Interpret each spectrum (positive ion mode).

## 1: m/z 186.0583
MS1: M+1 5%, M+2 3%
93.0573	1	C6H7N+•
106.0652	6	C7H8N+
168.0479	2	C8H10NOS+
186.0583	100	precursor
Best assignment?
Ion formula probably C8H12NO2S+. The call may need more than this one scan. Observed at 3.0 min. CE 30.

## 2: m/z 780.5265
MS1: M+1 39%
79.0543	11	C6H7+
81.0699	24	C6H9+
91.0544	11	C7H7+
93.0702	14	C7H9+
95.0856	18	C7H11+
105.0702	9	C8H9+
107.0857	10	C8H11+
109.0654	4	C7H9O+
109.1014	9	C8H13+
119.0853	15	C9H11+
121.1015	12	C9H13+
123.1168	3
131.0859	7	C10H11+
133.1012	27	C10H13+
135.1175	10	C10H15+
145.1014	11	C11H13+
147.1168	19	C11H15+
157.1017	6	C12H13+
159.1172	8	C12H15+
161.1326	5	C12H17+
171.1168	11	C13H15+
173.1329	5	C13H17+
184.0741	6
185.1326	3
203.1798	6	C15H23+
213.1645	22	C16H21+
231.1746	27	C16H23O+
257.1913	7	C18H25O+
275.2008	41	C18H27O2+
293.2114	3
305.2104	12
309.2429	23	C19H33O3+
335.2578	24	C21H35O3+
349.2381	26	C21H33O4+
583.4352	100	C37H59O5+
601.4453	8	C37H61O6+
What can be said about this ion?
Ion formula probably C43H74NO11+. Observed at 3.1 min. CE 30.

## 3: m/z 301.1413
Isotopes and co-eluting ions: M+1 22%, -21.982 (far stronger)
74.9632	1
83.0854	1	C6H11+
93.0699	3	C7H9+
106.0653	1
121.1014	5	C9H13+
145.1557	1
151.0766	1
301.1432	100	precursor
Identity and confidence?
Tentatively Dibutyl phthalate, CCCCOC(=O)c1ccccc1C(=O)OCCCC or a related isomer (C16H22O4, [M+Na]+). Likely class: Benzene and substituted derivatives. Another ion of the same compound would help confirm this. Observed at 3.1 min. CE 30.

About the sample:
Organism: Arabidopsis thaliana
MS platform: Thermo Q Exactive HF hybrid Orbitrap
Method: lipidomics, CSH C18, positive mode
Material: plant tissue
Dataset: Arabidopsis Nit1 knockout metabolomics
